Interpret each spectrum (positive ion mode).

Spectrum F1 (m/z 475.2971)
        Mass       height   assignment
     147.115           95    C11H15+
     251.046          959
     252.052           66
     253.051           53
     307.107         1000 C16H20O4P+ (C12H24 lost)
     308.114          173
     363.169          626 C20H28O4P+ (C8H16 lost)
     364.174          190
     413.335           65
     437.350           69
     472.344          123
     472.370          179
     473.351           88
Tentatively bis(2,4-ditert-butylphenyl) hydrogen phosphate, CC(C)(C)c1ccc(OP(=O)(O)Oc2ccc(C(C)(C)C)cc2C(C)(C)C)c(C(C)(C)C)c1 (C28H43O4P, [M+H]+). Likely class: Organic phosphoric acids and derivatives. Retention 7.8 min.
Chance of each structure for C28H43O4P [M+H]+: bis(2,4-ditert-butylphenyl) hydrogen phosphate, CC(C)(C)c1ccc(OP(=O)(O)Oc2ccc(C(C)(C)C)cc2C(C)(C)C)c(C(C)(C)C)c1, p=0.55 | not listed, p=0.45

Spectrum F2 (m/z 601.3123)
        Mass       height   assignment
     159.017           22 C4H9NaO3P+
     179.066           60
     213.027           13
     215.041           23 C7H13NaO4P+
     241.026           16
     259.034          167
     287.103           23
     315.096          347
     316.098           81
     397.109           23
     397.170           13
     425.173           14
     427.185           20
     443.179           36
     471.178           96
     472.182           27
     499.243          123
     500.246           32
     501.250           20
     502.254           18
     527.239          136 C24H41NaO9P+ (C4H10O lost)
     528.241           44
     529.246           13
     545.247          159 C24H43NaO10P+ (C4H8 lost)
     546.253           56
     547.263           16
     599.429           14
     601.312         1000 C28H51NaO10P+ (precursor)
Likely formula C28H51O10P ([M+Na]+, ion C28H51NaO10P+). A better scan would help confirm this. Retention 8.0 min.

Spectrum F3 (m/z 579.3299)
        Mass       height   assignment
     134.982           58   C3H4O4P+
     145.005           35
     152.992           26
     162.978          117   C4H4O5P+
     180.989          496   C4H6O6P+
     216.988          217   C7H6O6P+
     219.003           75
     234.999          283
     236.001           28
     237.049           80
     244.984          208   C8H6O7P+
     262.994         1000
     263.997          106
     275.067           32
     291.058           41 C11H16O7P+
     293.116           25
     319.057           92
     337.070           25
     375.120           61
     393.131           52 C16H26O9P+ (C12H26O lost)
     394.128           25
     449.195           63
     576.415           28
Likely formula C28H51O10P ([M+H]+, ion C28H52O10P+). A better scan would help confirm this. Retention 8.0 min.
Chance of each structure for C28H51O10P [M+H]+: CCCCOC(=O)CC(C(=O)OCCCC)P(=O)(OCCCC)C(CC(=O)OCCCC)C(=O)OCCCC (in silico), p=0.13 | not listed, p=0.87

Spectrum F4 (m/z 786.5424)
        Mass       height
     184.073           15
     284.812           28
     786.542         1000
Best ion formula, uncertain: C44H78NNaO7P+. This ion alone may not settle the call. Retention 9.4 min.

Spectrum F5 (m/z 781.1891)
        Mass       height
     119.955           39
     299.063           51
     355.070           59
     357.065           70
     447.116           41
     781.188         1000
Reads as siloxane background ion. A better scan would help confirm this. Retention 9.9 min.

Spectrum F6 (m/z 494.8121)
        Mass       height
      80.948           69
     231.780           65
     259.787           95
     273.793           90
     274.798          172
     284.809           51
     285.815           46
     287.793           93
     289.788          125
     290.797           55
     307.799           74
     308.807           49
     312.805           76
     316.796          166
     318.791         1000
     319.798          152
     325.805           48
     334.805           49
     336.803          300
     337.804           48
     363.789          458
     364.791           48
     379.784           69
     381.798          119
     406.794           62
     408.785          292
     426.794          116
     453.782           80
Reads as inorganic or metal-containing ion. Retention 10.0 min.

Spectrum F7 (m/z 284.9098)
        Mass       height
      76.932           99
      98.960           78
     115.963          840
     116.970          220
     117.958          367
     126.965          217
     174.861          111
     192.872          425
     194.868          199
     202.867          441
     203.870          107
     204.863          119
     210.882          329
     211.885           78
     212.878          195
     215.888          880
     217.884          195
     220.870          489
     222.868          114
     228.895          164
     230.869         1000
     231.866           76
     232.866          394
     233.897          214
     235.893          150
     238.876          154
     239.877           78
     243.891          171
Reads as inorganic or metal-containing ion. Retention 10.2 min.

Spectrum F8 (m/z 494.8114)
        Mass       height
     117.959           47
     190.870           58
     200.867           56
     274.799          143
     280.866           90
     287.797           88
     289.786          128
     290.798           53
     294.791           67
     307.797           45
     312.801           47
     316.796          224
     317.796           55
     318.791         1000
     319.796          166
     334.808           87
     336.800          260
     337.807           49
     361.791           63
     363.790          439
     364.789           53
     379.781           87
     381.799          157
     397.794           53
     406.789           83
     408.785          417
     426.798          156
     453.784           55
Reads as inorganic or metal-containing ion. Retention 10.4 min.

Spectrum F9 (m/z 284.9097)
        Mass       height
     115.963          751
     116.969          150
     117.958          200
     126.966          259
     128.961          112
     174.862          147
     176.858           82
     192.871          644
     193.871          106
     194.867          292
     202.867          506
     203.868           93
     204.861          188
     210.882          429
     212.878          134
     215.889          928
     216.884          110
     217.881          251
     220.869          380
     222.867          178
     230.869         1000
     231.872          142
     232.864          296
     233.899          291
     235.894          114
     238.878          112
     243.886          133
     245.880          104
Reads as inorganic or metal-containing ion. Retention 10.5 min.

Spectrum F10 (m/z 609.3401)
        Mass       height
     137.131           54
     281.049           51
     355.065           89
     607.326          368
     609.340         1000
Reads as siloxane background ion. A better scan would help confirm this. Retention 10.9 min.

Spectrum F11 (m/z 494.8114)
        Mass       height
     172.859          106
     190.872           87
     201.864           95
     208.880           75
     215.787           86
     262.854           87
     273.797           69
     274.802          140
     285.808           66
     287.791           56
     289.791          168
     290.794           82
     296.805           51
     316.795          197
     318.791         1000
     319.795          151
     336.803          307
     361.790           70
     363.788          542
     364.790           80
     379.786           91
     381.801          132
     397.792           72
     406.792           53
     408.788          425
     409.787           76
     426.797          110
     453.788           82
Reads as inorganic or metal-containing ion. Retention 11.0 min.

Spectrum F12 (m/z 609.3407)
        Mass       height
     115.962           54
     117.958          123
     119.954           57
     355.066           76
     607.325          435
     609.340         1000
Best ion formula, uncertain: C34H50NaO8+. A better scan would help confirm this. Retention 11.0 min.

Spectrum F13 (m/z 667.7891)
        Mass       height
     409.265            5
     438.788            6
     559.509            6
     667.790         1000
Reads as inorganic or metal-containing ion. A better scan would help confirm this. Retention 11.2 min.

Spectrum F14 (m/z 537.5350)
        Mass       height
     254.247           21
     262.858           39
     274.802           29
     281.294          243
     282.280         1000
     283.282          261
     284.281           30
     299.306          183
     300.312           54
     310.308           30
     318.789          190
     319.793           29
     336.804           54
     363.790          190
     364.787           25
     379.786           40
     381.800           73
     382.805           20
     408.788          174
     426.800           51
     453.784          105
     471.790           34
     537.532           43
The ion is C34H69N2O2+. Retention 11.2 min.

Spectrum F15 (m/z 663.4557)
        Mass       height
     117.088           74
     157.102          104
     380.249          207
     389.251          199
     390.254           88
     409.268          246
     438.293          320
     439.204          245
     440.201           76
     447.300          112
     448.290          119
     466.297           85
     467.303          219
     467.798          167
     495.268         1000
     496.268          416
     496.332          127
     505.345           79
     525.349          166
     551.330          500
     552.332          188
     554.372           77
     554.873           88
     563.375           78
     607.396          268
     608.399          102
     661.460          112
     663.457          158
The ion is C42H64O4P+. Retention 11.3 min.

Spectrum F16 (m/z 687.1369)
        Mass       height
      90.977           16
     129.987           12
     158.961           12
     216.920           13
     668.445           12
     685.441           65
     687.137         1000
Reads as inorganic or metal-containing ion. A better scan would help confirm this. Retention 11.4 min.

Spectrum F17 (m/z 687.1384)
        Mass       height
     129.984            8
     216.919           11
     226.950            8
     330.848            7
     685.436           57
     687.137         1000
Reads as inorganic or metal-containing ion. A better scan would help confirm this. Retention 11.5 min.

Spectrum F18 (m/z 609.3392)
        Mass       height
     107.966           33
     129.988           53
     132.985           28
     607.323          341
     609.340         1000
Best ion formula, uncertain: C34H50NaO8+. A better scan would help confirm this. Retention 11.5 min.

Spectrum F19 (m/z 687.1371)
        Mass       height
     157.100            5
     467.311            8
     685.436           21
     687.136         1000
Reads as inorganic or metal-containing ion. A better scan would help confirm this. Retention 11.6 min.

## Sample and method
Organism or sample type: Homo sapiens
Acquired on: maXis
Preparation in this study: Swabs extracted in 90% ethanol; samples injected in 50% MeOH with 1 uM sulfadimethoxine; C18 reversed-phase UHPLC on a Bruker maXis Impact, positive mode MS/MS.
Treatment: after probiotic supplement
Method: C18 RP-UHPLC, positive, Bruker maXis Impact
Material: vaginal swab
Clinical group: pregnant
Title: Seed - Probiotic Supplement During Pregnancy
